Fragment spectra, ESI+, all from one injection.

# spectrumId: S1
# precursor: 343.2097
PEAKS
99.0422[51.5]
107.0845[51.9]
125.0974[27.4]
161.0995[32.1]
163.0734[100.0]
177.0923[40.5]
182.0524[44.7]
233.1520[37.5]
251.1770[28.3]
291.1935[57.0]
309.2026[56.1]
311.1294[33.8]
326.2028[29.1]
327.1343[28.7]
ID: Ion formula probably C16H32NaO6+. This spectrum alone may not be enough to confirm it. RT 217 s.

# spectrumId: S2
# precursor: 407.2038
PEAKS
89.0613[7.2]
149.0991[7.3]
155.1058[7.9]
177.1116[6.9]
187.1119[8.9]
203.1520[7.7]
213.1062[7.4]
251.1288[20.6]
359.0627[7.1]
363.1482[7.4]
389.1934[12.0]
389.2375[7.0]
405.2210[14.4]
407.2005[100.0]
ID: Ion formula probably C22H31O7+. A better scan would help confirm this. RT 218 s.

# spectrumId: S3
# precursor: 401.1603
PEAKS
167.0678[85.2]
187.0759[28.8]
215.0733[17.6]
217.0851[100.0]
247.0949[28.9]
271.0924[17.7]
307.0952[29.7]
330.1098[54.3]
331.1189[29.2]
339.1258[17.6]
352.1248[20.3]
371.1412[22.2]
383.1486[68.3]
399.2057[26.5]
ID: Ion formula probably C22H25O7+. RT 218 s.
Peak formulas, by exact mass: 383.1486: C22H23O6+ loss of H2O; 307.0952: C19H15O4+ loss of C3H10O3; 271.0924: C16H15O4+ loss of C6H10O3; 247.0949: C14H15O4+ loss of C8H10O3; 217.0851: C13H13O3+ loss of C9H12O4; 167.0678: C9H11O3+
Structure candidates for C22H26O8 [M+H-H2O]+, most likely first: syringaresinol, COc1cc(C2OCC3C(c4cc(OC)c(O)c(OC)c4)OCC23)cc(OC)c1O: 0.30; other: 0.70

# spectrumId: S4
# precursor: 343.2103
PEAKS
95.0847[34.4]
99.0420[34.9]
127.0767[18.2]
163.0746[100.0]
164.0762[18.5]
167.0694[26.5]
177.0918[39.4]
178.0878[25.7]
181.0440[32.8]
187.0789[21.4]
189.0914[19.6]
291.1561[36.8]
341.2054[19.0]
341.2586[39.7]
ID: Ion formula probably C16H32NaO6+. This spectrum alone may not be enough to confirm it. RT 219 s.

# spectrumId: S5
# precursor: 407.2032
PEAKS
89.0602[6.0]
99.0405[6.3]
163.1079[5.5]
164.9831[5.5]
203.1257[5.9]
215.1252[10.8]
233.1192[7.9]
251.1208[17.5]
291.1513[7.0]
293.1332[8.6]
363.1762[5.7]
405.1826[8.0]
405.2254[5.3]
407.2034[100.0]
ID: Ion formula probably C22H31O7+. A better scan would help confirm this. RT 219 s.

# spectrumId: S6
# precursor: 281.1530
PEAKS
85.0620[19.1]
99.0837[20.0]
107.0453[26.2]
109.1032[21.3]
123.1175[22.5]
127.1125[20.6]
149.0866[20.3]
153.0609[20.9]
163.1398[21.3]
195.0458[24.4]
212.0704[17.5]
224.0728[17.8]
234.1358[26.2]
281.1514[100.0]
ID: Ion formula probably C19H21O2+. A better scan would help confirm this. Much of the strong signal is not assigned to this ion. RT 219 s.

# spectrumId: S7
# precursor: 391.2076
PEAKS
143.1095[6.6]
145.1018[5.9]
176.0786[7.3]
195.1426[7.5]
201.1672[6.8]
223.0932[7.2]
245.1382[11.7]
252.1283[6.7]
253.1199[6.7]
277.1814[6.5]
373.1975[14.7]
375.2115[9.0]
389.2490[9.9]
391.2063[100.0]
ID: Ion formula probably C20H32NaO6+. RT 219 s.

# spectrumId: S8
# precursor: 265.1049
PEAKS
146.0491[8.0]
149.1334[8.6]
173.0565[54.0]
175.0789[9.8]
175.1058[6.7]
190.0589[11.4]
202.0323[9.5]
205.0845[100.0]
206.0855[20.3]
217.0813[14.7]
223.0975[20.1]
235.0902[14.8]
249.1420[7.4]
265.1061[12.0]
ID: Ion formula C14H17O5+; adduct and structure open. A better scan would help confirm this. RT 220 s.

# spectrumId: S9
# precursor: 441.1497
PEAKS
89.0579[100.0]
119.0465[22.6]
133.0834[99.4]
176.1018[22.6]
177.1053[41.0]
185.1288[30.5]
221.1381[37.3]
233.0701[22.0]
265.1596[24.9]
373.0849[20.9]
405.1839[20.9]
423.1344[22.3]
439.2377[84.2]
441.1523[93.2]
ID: Ion formula probably C22H26NaO8+. A better scan would help confirm this. RT 220 s.

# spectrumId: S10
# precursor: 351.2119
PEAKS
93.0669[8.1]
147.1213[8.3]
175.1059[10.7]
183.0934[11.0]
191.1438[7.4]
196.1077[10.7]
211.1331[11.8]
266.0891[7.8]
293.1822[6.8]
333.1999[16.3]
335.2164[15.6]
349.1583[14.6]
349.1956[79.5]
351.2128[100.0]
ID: Ion formula probably C18H32NaO5+. This spectrum alone may not be enough to confirm it. RT 220 s.

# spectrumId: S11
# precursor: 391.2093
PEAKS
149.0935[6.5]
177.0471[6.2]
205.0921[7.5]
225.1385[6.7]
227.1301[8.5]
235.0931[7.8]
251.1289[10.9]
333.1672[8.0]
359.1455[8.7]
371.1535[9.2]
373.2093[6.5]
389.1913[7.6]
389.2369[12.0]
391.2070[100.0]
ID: Ion formula probably C20H32NaO6+. A better scan would help confirm this. RT 221 s.

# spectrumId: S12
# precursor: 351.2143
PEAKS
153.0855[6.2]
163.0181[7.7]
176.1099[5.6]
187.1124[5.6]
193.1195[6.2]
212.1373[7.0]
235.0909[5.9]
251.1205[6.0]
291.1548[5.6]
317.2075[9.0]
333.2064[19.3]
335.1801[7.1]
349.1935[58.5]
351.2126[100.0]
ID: Ion formula probably C20H31O5+. A better scan would help confirm this. RT 222 s.

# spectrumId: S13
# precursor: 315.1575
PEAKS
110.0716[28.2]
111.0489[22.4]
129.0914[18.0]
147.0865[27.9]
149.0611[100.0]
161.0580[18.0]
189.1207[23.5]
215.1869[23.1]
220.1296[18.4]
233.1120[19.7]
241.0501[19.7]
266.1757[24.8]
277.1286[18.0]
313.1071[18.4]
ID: Ion formula C19H23O4+; adduct and structure open. A better scan would help confirm this. Much of the strong signal is not assigned to this ion. RT 223 s.

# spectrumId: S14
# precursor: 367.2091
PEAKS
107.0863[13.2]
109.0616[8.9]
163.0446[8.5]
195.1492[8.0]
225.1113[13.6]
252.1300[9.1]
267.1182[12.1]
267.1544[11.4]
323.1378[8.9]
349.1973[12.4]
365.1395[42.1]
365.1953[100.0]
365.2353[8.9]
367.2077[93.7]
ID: Ion formula probably C20H31O6+. A better scan would help confirm this. RT 224 s.

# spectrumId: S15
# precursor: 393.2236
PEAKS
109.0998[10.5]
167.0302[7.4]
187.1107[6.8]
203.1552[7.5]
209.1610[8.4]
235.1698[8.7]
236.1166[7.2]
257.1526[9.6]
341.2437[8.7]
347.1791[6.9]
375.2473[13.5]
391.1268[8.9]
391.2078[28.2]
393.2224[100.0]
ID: Ion formula probably C20H34NaO6+. A better scan would help confirm this. RT 225 s.

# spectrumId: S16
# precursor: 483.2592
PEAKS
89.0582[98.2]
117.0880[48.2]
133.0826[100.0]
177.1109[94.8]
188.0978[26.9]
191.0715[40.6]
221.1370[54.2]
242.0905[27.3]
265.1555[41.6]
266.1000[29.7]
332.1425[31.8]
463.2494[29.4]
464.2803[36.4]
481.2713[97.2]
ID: Mass differences fit HF to 463.2494. Small ions: 89.0582 C4H9O2+. Commonly read as 89.0582 (polyethylene glycol unit), though other structures fit. RT 225 s.

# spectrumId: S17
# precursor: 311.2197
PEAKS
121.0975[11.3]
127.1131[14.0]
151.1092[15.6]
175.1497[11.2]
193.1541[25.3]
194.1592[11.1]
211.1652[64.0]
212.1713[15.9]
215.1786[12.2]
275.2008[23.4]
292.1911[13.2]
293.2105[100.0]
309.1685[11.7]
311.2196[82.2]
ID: Ion formula probably C18H31O4+. RT 225 s.

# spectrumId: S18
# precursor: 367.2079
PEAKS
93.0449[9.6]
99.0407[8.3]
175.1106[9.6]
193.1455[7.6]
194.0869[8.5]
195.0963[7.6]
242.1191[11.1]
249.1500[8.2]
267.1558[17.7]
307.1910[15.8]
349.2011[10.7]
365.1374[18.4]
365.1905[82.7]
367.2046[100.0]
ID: Ion formula probably C18H32NaO6+. A better scan would help confirm this. RT 226 s.

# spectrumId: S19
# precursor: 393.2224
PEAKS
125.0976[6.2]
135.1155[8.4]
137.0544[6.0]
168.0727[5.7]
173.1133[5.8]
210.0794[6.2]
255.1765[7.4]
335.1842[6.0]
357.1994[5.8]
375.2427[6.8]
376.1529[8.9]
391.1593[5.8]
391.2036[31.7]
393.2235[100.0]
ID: Mass differences fit 2 H2O to 357.1994. Small ions: 135.1155 C10H15+. RT 226 s.

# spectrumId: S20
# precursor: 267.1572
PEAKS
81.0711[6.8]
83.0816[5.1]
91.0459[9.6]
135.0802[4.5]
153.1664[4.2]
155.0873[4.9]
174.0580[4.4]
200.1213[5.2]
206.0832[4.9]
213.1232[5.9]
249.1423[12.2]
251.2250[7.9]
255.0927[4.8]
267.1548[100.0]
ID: Ion formula C15H23O4+; adduct and structure open. A better scan would help confirm this. RT 226 s.

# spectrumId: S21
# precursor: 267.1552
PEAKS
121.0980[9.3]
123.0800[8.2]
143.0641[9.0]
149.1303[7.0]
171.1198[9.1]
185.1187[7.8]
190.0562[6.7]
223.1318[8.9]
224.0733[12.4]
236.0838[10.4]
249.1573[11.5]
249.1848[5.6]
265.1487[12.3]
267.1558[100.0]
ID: Ion formula probably C13H24NaO4+. A better scan would help confirm this. RT 227 s.

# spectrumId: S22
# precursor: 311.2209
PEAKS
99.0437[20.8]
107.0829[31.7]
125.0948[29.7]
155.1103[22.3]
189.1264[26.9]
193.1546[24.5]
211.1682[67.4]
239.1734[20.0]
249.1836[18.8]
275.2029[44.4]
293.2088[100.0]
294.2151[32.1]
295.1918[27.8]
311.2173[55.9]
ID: C18H31O4+; most likely C18H30O4 as [M+H]+. No structure assigned. RT 228 s.

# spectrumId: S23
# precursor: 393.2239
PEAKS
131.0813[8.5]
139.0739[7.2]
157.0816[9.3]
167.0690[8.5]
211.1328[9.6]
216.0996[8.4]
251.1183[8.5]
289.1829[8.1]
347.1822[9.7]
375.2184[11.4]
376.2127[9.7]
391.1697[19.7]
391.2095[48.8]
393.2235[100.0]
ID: Ion formula probably C20H34NaO6+. A better scan would help confirm this. RT 228 s.

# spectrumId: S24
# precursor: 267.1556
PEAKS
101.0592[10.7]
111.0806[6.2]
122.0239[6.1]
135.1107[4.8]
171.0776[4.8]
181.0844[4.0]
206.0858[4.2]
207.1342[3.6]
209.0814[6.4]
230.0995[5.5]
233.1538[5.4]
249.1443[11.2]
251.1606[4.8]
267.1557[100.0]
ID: Ion formula probably C13H24NaO4+. A better scan would help confirm this. RT 228 s.

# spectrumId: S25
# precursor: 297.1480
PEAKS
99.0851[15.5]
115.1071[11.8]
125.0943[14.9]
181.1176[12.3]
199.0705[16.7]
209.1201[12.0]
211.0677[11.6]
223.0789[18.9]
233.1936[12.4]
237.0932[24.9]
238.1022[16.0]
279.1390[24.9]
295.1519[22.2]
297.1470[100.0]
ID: Ion formula probably C19H21O3+. Much of the strong signal is not assigned to this ion. RT 230 s.

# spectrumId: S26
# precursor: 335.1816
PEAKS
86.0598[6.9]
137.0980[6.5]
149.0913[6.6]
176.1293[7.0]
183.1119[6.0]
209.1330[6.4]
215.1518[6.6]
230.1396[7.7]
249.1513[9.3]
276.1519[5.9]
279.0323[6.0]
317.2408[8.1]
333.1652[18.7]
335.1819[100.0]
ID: Ion formula probably C17H28NaO5+. A better scan would help confirm this. RT 230 s.

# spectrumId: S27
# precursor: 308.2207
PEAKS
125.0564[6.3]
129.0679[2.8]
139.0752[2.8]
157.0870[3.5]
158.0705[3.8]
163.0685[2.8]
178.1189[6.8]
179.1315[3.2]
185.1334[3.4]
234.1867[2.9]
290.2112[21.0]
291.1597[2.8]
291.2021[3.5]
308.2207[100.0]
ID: C18H30NO3+; most likely C18H29NO3 as [M+H]+. No structure assigned. RT 230 s.

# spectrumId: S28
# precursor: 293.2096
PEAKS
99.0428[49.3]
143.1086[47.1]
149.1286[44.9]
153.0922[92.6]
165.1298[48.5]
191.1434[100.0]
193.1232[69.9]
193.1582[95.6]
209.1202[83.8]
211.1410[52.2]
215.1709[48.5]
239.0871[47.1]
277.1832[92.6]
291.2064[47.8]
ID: Ion formula probably C18H29O3+. A better scan would help confirm this. RT 230 s.

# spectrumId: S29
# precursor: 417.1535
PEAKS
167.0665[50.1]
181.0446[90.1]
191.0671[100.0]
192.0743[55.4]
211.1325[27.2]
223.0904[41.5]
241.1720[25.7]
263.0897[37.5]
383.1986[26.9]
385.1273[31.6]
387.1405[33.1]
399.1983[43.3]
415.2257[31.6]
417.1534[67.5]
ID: Mass differences fit CH2O to 387.1405, CH4O to 385.1273. RT 230 s.

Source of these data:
Organism or sample type: Homo sapiens
Instrument: maXis
Preparation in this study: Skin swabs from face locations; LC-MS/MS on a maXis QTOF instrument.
Sample: time: day 1, 0 hours after first use; treatment: Colgate facial cleanser; material: facial skin swab
Study: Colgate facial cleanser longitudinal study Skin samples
